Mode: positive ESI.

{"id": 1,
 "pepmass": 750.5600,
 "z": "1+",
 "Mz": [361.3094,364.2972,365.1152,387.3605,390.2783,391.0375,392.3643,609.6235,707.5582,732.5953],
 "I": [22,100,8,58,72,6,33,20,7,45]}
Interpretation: Tentative formulas, best first: C40H81NO9P+ (70% of fragment height). It comes off at 5306 s.

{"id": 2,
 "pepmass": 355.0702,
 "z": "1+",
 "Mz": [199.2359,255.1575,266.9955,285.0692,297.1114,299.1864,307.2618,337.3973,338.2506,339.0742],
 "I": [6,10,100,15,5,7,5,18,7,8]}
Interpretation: Reads as siloxane background ion. This scan alone may not settle the call. It comes off at 5120 s.

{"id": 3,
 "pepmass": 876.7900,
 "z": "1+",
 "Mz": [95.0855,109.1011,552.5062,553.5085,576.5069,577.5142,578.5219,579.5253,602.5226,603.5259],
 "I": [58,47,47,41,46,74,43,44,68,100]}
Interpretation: Best ion formula, uncertain: C55H104NO6+. The selected precursor is its M+2 isotope peak. It comes off at 4092 s.

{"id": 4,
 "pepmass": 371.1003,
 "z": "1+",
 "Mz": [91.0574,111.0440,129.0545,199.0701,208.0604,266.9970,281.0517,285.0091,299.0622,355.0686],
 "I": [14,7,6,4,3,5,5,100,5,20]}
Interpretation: By mass alone: 129.0545 C6H9O3+, 111.0440 C6H7O2+. It comes off at 4655 s.

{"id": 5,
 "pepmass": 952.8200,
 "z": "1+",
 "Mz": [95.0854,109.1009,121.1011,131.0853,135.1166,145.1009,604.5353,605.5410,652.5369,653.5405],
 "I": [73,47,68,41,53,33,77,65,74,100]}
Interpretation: By mass alone: 145.1009 C11H13+, 135.1166 C10H15+, 131.0853 C10H11+, 121.1011 C9H13+, 109.1009 C8H13+, 95.0854 C7H11+. It comes off at 4026 s.

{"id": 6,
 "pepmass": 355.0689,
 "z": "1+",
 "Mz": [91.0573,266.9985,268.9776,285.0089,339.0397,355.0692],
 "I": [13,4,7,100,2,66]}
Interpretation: Reads as siloxane background ion. It comes off at 5052 s.

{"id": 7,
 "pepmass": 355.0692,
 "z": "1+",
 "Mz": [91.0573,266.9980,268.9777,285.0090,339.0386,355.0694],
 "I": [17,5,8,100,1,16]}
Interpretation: Reads as siloxane background ion. It comes off at 4736 s.

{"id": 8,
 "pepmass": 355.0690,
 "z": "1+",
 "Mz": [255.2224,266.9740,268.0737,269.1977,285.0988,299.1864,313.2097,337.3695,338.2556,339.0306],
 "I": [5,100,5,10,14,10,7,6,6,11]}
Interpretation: Reads as siloxane background ion. This scan alone may not settle the call. It comes off at 4994 s.

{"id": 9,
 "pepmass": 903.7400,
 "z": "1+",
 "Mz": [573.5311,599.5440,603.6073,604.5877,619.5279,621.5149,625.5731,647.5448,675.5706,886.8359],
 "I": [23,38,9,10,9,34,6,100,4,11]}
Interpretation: Composition C57H100NaO6+; not identified further. This scan alone may not settle the call. It comes off at 4046 s.

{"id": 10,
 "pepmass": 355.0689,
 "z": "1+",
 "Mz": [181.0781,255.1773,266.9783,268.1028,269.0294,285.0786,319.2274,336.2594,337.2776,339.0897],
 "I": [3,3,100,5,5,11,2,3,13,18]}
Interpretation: Reads as siloxane background ion. This scan alone may not settle the call. It comes off at 5377 s.

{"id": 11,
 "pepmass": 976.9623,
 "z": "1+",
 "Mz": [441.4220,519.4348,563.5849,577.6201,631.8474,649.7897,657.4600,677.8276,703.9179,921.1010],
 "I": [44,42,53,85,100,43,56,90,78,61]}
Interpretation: Best ion formula, uncertain: C63H126NO5+. This scan alone may not settle the call. It comes off at 4608 s.

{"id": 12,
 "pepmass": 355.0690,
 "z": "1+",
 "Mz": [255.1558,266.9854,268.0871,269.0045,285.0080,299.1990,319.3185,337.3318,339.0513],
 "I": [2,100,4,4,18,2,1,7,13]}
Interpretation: Reads as siloxane background ion. This scan alone may not settle the call. It comes off at 4350 s.

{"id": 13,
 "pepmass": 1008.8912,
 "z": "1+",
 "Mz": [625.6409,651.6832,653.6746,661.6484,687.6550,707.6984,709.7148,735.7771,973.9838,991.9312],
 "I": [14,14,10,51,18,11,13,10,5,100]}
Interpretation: Best ion formula, uncertain: C65H118NO6+. It comes off at 4276 s.

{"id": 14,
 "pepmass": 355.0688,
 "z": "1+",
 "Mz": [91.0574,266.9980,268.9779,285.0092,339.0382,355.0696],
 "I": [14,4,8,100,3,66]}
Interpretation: Reads as siloxane background ion. It comes off at 4591 s.

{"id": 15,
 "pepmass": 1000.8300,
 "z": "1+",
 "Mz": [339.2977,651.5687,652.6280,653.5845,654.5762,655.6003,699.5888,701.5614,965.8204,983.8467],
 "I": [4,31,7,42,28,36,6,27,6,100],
 "label": ["","C44H75O3+","","C44H77O3+","","C44H79O3+","C45H79O5+","C43H75NO6+•","",""]}
Interpretation: Best ion formula, uncertain: C65H110NO6+. It comes off at 4003 s.

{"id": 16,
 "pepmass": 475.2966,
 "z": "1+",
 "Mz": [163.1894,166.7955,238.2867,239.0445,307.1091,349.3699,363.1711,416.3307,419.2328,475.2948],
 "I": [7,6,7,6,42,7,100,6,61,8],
 "label": ["","","","","C16H20O4P+","","C20H28O4P+","","C24H36O4P+ (loss of C4H8)","C28H44O4P+ precursor"]}
Interpretation: Best ion formula, uncertain: C28H44O4P+. This spectrum alone may not be enough to confirm it. It comes off at 5366 s.
Possible structures for C28H43O4P [M+H]+ (probability): bis(2,4-ditert-butylphenyl) hydrogen phosphate, CC(C)(C)c1ccc(OP(=O)(O)Oc2ccc(C(C)(C)C)cc2C(C)(C)C)c(C(C)(C)C)c1 19%; bis(3,5-ditert-butyl-4-hydroxyphenyl)phosphinic acid, CC(C)(C)c1cc(P(=O)(O)c2cc(C(C)(C)C)c(O)c(C(C)(C)C)c2)cc(C(C)(C)C)c1O 3%; CC(C)(C)c1cc(-c2cc(C(C)(C)C)cc(C(C)(C)C)c2OP(O)O)c(O)c(C(C)(C)C)c1 3%; bis(3,5-ditert-butylphenyl) hydrogen phosphate, CC(C)(C)c1cc(OP(=O)(O)Oc2cc(C(C)(C)C)cc(C(C)(C)C)c2)cc(C(C)(C)C)c1 3%; other 72%

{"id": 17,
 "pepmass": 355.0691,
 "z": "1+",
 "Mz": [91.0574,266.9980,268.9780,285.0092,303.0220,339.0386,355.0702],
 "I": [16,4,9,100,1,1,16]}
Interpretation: Reads as siloxane background ion. It comes off at 5314 s.

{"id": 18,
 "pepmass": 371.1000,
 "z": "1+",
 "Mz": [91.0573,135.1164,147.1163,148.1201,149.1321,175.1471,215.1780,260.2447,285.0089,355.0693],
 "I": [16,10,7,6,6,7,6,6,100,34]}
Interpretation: Reads as siloxane background ion. It comes off at 4350 s.

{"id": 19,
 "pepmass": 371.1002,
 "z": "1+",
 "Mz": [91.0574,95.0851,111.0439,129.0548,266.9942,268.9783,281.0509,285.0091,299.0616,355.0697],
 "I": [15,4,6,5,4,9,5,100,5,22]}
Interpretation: By mass alone: 129.0548 C6H9O3+, 111.0439 C6H7O2+. It comes off at 4718 s.

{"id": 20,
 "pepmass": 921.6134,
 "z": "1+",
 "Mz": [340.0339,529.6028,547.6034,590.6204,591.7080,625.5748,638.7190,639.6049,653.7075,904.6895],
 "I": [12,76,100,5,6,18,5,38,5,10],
 "label": ["","","","C40H80NO+","","C39H77O5+","","","",""]}
Interpretation: Best ion formula, uncertain: C52H86N2NaO10+. It comes off at 4157 s.

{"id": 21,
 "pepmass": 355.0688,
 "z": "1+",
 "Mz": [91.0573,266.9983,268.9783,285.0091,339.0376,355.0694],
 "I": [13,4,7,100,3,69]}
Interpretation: Reads as siloxane background ion. It comes off at 4183 s.

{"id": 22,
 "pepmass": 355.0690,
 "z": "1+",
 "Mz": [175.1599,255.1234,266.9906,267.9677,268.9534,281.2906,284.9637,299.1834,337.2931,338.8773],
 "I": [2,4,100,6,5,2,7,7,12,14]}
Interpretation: Reads as siloxane background ion. This scan alone may not settle the call. It comes off at 4930 s.

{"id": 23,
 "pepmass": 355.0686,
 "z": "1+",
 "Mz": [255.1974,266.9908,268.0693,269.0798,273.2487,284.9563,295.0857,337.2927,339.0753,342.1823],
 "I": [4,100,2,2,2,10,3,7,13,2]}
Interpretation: Reads as siloxane background ion. This scan alone may not settle the call. It comes off at 5185 s.

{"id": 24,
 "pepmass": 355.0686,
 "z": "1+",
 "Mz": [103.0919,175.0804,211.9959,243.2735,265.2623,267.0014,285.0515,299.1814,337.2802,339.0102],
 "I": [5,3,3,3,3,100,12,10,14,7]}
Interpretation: Reads as siloxane background ion. This scan alone may not settle the call. It comes off at 5247 s.

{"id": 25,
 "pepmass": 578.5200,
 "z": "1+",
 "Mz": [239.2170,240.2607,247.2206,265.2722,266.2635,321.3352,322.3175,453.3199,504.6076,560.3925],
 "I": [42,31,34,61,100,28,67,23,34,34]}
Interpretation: Best ion formula, uncertain: C37H69O4+. The selected precursor is its M+1 isotope peak. It comes off at 5241 s.

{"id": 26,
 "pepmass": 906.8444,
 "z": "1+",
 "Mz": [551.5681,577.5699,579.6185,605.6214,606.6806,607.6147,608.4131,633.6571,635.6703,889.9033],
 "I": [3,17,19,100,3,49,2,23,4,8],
 "label": ["","","","C41H81O2+","","","","C43H85O2+","",""]}
Interpretation: Likely formula C57H108O6 ([M+NH4]+, ion C57H112NO6+). It comes off at 4347 s.

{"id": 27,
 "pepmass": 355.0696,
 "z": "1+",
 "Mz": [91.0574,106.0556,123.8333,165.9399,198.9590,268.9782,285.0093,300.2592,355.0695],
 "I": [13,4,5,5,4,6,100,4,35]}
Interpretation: Reads as siloxane background ion. It comes off at 3978 s.

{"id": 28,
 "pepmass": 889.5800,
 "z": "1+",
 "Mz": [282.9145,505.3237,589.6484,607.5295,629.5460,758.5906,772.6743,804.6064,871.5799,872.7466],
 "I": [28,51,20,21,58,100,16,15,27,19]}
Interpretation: Best ion formula, uncertain: C47H86O13P+. Another ion of the same compound would help confirm this. It comes off at 5331 s.

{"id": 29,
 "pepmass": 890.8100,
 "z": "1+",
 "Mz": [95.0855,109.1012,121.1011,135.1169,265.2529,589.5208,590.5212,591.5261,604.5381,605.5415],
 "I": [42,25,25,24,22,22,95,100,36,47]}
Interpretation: Best ion formula, uncertain: C56H106NO6+. The selected precursor is its M+2 isotope peak. It comes off at 4100 s.

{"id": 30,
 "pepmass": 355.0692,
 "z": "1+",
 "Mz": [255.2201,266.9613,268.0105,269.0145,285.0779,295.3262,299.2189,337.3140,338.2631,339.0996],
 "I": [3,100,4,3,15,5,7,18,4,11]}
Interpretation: Reads as siloxane background ion. This scan alone may not settle the call. It comes off at 4865 s.

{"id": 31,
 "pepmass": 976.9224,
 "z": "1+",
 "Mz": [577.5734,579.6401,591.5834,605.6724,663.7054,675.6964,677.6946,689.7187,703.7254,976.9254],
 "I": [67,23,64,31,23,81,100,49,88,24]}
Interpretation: Best ion formula, uncertain: C62H122NO6+. It comes off at 4477 s.

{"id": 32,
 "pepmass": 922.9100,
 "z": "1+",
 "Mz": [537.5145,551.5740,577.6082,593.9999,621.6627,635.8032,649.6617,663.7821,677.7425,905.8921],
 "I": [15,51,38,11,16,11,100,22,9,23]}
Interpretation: Best ion formula, uncertain: C59H118NO5+. The selected precursor is its M+2 isotope peak. It comes off at 4478 s.

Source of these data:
Species: Homo sapiens
MS platform: LTQ Orbitrap Velos
Preparation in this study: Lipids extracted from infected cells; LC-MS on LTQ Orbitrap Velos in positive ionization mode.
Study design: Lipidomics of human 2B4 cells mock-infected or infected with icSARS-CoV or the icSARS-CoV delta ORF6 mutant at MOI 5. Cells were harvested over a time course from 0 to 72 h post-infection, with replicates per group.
Strain: 2B4
Method: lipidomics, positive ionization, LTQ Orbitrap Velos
Time: 12 h post-infection
Dose: MOI 5
Treatment: icSARS-CoV delta ORF6 mutant infection
Material: cells
Project: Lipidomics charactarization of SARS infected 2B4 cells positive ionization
